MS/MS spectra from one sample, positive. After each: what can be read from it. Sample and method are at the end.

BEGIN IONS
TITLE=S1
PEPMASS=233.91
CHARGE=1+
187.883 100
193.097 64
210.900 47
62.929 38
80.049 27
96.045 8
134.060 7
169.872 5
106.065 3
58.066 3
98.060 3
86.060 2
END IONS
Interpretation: Reads as inorganic or metal-containing ion. This scan alone may not settle the call. Retention 5.0 min.

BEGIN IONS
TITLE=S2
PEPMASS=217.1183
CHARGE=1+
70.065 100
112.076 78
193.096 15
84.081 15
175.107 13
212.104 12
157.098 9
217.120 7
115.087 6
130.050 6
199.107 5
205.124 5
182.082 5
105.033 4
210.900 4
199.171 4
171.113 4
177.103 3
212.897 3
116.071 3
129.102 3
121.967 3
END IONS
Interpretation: Low-mass fragments fit 130.050 C5H8NO3+, 115.087 C5H11N2O+, 112.076 C6H10NO+, 84.081 C5H10N+, 70.065 C4H8N+. Often a marker: 70.065 (proline immonium); isomers are possible. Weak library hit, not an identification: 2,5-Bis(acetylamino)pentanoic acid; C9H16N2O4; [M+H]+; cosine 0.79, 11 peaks. Retention 5.0 min.

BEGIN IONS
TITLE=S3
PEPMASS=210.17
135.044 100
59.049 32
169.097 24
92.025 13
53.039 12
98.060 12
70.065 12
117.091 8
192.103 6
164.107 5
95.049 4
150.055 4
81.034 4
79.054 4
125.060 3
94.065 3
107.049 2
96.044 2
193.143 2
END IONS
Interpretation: No confident match or formula. Retention 5.0 min.

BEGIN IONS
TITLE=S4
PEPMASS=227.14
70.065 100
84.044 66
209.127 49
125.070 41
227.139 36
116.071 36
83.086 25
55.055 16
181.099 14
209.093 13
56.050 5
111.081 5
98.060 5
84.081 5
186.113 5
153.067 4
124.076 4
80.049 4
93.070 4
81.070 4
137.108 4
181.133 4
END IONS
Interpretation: Low-mass fragments fit 116.071 C5H10NO2+, 111.081 C7H11O+, 84.044 C4H6NO+, 83.086 C6H11+, 70.065 C4H8N+, 56.050 C3H6N+, 55.055 C4H7+. Often a marker: 84.044 (glutamate or glutamine fragment), 70.065 (proline immonium); isomers are possible. Retention 4.9 min.

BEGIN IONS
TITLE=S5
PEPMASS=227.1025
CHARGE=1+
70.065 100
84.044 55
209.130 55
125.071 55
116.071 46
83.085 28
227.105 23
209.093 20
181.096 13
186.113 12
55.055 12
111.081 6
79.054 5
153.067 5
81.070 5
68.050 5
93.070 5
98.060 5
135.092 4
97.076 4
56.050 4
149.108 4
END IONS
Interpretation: Low-mass fragments fit 125.071 C6H9N2O+, 116.071 C5H10NO2+, 111.081 C7H11O+, 84.044 C4H6NO+, 83.085 C6H11+, 81.070 C6H9+, 79.054 C6H7+, 70.065 C4H8N+, 55.055 C4H7+. Often a marker: 84.044 (glutamate or glutamine fragment), 70.065 (proline immonium); isomers are possible. Retention 4.9 min.

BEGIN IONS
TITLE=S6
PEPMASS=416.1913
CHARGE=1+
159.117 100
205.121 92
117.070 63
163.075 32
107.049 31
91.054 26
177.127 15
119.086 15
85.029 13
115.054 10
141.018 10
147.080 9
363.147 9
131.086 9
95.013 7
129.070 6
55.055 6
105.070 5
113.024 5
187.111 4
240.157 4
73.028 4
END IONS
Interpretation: Low-mass fragments fit 147.080 C10H11O+, 131.086 C10H11+, 129.070 C10H9+, 119.086 C9H11+, 117.070 C9H9+, 115.054 C9H7+, 107.049 C7H7O+, 105.070 C8H9+, 95.013 C5H3O2+, 91.054 C7H7+, 85.029 C4H5O2+. Often a marker: 91.054 (benzyl or tropylium); isomers are possible. Retention 5.0 min.

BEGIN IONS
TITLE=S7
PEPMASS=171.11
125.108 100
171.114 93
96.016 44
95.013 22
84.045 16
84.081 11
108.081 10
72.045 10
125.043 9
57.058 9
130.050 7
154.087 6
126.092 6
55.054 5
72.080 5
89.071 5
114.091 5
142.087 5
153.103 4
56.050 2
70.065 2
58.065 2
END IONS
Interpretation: Low-mass fragments fit 89.071 C3H9N2O+, 72.080 C4H10N+. Retention 5.0 min.

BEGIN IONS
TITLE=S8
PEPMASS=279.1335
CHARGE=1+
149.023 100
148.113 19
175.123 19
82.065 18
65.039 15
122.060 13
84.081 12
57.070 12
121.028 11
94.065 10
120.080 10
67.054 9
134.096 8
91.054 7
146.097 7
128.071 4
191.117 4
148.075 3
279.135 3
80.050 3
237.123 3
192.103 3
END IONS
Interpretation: Low-mass fragments fit 149.023 C8H5O3+, 134.096 C9H12N+, 122.060 C7H8NO+, 121.028 C7H5O2+, 94.065 C6H8N+, 91.054 C7H7+, 84.081 C5H10N+, 82.065 C5H8N+, 67.054 C5H7+, 65.039 C5H5+, 57.070 C4H9+. Often a marker: 149.023 (phthalate); isomers are possible. Retention 5.0 min.

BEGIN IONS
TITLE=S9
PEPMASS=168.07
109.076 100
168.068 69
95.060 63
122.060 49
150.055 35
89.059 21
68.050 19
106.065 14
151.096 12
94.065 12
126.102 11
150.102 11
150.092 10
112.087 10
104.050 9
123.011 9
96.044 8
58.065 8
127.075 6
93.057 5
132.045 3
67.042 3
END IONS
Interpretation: Low-mass fragments fit 109.076 C6H9N2+, 106.065 C7H8N+, 95.060 C5H7N2+, 94.065 C6H8N+, 89.059 C4H9O2+, 58.065 C3H8N+. Often a marker: 89.059 (polyethylene glycol unit); isomers are possible. Retention 5.0 min.

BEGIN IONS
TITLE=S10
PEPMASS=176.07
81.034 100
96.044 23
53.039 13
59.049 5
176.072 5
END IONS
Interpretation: Low-mass fragments fit 96.044 C5H6NO+, 81.034 C5H5O+, 59.049 C3H7O+, 53.039 C4H5+. Retention 5.0 min.

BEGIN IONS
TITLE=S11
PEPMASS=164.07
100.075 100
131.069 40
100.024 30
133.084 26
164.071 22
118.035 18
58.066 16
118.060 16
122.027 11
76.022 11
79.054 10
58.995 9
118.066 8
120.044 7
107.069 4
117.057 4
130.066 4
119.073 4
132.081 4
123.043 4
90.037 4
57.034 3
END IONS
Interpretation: Low-mass fragments fit 120.044 C7H6NO+, 100.075 C5H10NO+, 79.054 C6H7+, 58.066 C3H8N+. Retention 4.9 min.

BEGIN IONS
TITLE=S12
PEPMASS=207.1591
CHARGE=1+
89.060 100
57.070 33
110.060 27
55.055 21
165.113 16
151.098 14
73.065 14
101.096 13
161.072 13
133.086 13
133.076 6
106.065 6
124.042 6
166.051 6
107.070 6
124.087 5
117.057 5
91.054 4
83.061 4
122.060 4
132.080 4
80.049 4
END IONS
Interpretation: Low-mass fragments fit 165.113 C8H13N4+, 151.098 C7H11N4+, 133.086 C6H13O3+, 133.076 C8H9N2+, 124.087 C6H10N3+, 107.070 C4H11O3+, 106.065 C7H8N+, 101.096 C6H13O+, 89.060 C4H9O2+, 73.065 C4H9O+, 57.070 C4H9+. Often a marker: 89.060 (polyethylene glycol unit); isomers are possible. Retention 5.0 min.

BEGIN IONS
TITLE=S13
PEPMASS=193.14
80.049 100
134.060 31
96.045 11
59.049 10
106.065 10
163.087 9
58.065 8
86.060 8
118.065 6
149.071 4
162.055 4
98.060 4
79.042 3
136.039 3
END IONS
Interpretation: No confident match or formula. Retention 5.1 min.

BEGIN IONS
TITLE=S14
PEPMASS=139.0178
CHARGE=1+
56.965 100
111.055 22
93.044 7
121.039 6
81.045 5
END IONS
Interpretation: Reads as inorganic or metal-containing ion. This scan alone may not settle the call. Retention 5.0 min.

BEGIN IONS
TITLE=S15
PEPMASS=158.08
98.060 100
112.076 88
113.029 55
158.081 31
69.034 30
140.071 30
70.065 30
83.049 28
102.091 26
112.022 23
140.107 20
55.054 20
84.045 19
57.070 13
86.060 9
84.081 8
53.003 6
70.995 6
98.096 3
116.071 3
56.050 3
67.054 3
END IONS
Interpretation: Low-mass fragments fit 112.076 C6H10NO+, 102.091 C5H12NO+, 98.060 C5H8NO+, 86.060 C4H8NO+, 84.081 C5H10N+, 84.045 C4H6NO+, 83.049 C5H7O+, 70.065 C4H8N+, 69.034 C4H5O+, 57.070 C4H9+, 55.054 C4H7+. Often a marker: 84.045 (glutamate or glutamine fragment), 70.065 (proline immonium); isomers are possible. Retention 5.0 min.

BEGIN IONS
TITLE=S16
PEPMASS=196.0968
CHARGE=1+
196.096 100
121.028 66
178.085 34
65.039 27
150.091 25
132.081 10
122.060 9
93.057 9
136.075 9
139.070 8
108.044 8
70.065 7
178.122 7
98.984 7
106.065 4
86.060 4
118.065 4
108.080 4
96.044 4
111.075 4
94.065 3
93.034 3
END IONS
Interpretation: Low-mass fragments fit 136.075 C8H10NO+, 132.081 C9H10N+, 122.060 C7H8NO+, 118.065 C8H8N+, 108.080 C7H10N+, 108.044 C6H6NO+, 106.065 C7H8N+, 96.044 C5H6NO+, 94.065 C6H8N+, 86.060 C4H8NO+, 70.065 C4H8N+, 65.039 C5H5+. Retention 4.9 min.

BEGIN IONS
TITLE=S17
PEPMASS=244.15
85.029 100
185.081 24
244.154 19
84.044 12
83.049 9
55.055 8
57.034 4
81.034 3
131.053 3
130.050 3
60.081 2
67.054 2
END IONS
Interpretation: Low-mass fragments fit 55.055 C4H7+. Retention 5.0 min.

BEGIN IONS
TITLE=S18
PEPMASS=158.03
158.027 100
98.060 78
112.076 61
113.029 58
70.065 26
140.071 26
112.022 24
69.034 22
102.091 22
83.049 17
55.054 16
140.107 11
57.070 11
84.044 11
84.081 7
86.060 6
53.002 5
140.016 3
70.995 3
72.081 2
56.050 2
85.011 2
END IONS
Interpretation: No annotation. Retention 5.0 min.

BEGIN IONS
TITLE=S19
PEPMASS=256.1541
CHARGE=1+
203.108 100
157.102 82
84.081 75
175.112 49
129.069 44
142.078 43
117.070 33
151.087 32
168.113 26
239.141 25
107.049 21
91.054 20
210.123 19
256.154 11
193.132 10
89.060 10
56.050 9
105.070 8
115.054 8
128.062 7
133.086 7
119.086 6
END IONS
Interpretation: Low-mass fragments fit 133.086 C6H13O3+, 119.086 C9H11+, 107.049 C7H7O+, 105.070 C8H9+, 91.054 C7H7+, 89.060 C4H9O2+, 84.081 C5H10N+, 56.050 C3H6N+. Often a marker: 91.054 (benzyl or tropylium), 84.081 (lysine or pipecolate immonium); isomers are possible. Retention 5.0 min.

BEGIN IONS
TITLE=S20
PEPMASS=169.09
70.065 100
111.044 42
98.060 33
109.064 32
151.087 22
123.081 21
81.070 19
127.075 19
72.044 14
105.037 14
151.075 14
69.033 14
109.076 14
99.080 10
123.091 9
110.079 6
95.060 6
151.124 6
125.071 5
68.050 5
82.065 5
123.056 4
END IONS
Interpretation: Not annotated. Retention 5.0 min.

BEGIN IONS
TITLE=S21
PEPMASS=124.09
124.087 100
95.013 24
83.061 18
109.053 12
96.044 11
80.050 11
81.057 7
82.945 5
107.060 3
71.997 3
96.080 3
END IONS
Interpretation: No annotation. Retention 4.9 min.

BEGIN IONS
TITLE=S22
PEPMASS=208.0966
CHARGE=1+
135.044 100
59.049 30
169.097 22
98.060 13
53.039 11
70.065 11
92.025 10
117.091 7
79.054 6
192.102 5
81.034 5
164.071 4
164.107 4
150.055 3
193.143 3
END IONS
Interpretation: Low-mass fragments fit 98.060 C5H8NO+, 79.054 C6H7+, 70.065 C4H8N+, 59.049 C3H7O+, 53.039 C4H5+. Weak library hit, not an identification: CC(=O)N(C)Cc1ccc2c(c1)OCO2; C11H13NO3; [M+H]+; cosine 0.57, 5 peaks. Retention 5.1 min.

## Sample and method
Organism: Homo sapiens
Mass spectrometer: Q Exactive
Preparation in this study: Urine (5 uL) extracted in chloroform/methanol/water (1:3:1) at 4 C, centrifuged; pHILIC (ZIC-pHILIC) LC, Q Exactive Orbitrap, positive mode Top5/Top10 MS/MS.
This injection: method: pHILIC, Q Exactive, positive mode MS/MS; extract: chloroform/methanol/water (1:3:1); clinical group: resistant hypertension patients; material: urine; smoking: Smoker
Data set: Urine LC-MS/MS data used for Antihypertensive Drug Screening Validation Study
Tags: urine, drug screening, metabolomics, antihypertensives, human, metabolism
